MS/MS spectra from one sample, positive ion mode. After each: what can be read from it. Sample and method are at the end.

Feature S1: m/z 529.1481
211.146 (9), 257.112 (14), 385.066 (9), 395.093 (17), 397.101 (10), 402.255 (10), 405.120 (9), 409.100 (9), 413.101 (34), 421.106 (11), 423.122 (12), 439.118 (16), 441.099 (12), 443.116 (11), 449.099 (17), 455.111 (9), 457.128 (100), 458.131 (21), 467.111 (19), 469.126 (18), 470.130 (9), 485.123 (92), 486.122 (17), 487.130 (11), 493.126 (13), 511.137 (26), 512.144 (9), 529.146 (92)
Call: Candidate ion formulas, none certain: C22H29N2O11S+, score 0.49. RT 5.5 min.

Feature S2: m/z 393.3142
105.072 (10), 123.115 (15), 147.116 (13), 157.103 (76), 158.109 (12), 181.102 (13, C14H13+), 182.108 (11), 183.118 (24, C14H15+), 193.104 (10), 194.111 (17), 195.117 (42, C15H15+ (loss of C13H26O)), 197.133 (27, C15H17+ (loss of C13H24O)), 207.115 (16), 208.123 (17), 209.134 (39, C16H17+ (loss of C12H24O)), 211.150 (38), 221.132 (26, C17H17+ (loss of C11H24O)), 222.139 (35), 223.148 (44, C17H19+ (loss of C11H22O)), 234.140 (21, C18H18+•), 235.148 (67, C18H19+ (loss of C10H22O)), 249.162 (85), 250.171 (100, C19H22+•), 251.179 (76, C19H23+ (loss of C9H18O)), 267.172 (12), 375.303 (40), 376.309 (23), 393.309 (13)
Call: Tentative composition C28H41O+. RT 6.5 min.

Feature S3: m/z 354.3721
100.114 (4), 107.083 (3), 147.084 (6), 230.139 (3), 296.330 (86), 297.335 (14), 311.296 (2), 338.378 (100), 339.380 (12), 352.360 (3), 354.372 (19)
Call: Candidate ion formulas, none certain: C23H48NO+, score 0.64. If right, neutral C23H47NO, [M+H]+. RT 7.1 min.

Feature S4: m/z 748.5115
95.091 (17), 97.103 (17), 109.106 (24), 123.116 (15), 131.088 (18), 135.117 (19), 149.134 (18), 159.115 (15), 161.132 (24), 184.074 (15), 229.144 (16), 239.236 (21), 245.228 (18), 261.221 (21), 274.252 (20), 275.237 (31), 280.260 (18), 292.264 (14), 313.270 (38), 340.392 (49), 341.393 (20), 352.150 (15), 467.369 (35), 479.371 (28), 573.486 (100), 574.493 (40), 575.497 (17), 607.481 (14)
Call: Tentative composition C39H75NO10P+. This scan alone may not settle the call. RT 8.3 min.

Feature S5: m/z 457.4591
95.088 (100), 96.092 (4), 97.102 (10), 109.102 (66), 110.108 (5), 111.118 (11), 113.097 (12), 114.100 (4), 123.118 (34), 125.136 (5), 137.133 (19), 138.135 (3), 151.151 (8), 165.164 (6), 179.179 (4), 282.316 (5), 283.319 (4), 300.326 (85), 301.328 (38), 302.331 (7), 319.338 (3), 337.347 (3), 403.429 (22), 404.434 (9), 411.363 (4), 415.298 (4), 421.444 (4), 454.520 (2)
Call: Tentative composition C29H61O3+. This scan alone may not settle the call. Much of the strong signal is not assigned to this ion. RT 9.0 min.

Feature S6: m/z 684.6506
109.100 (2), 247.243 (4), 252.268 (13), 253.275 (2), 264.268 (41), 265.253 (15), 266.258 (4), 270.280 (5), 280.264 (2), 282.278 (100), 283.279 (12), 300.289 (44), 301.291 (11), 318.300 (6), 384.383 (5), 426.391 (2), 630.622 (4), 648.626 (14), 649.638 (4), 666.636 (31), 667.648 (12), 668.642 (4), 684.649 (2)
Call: The ion is C42H86NO5+. RT 9.2 min.

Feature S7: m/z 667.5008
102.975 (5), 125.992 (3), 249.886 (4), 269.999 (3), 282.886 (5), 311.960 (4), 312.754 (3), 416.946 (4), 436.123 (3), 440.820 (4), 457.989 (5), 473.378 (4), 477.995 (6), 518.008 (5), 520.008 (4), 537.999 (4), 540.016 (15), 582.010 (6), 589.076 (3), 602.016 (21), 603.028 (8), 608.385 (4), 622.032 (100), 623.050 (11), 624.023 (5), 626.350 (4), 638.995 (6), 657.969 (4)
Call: Tentative composition C34H72N2O8P+. Much of the strong signal is not assigned to this ion. RT 13.0 min.

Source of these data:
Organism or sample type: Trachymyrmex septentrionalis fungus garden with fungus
Acquired on: maXis
Sample metadata: extract: dichloromethane-methanol 2:1; material: fungus garden; strain: JKS1884; method: C18 reverse phase, ESI positive, maXis Q-TOF
Data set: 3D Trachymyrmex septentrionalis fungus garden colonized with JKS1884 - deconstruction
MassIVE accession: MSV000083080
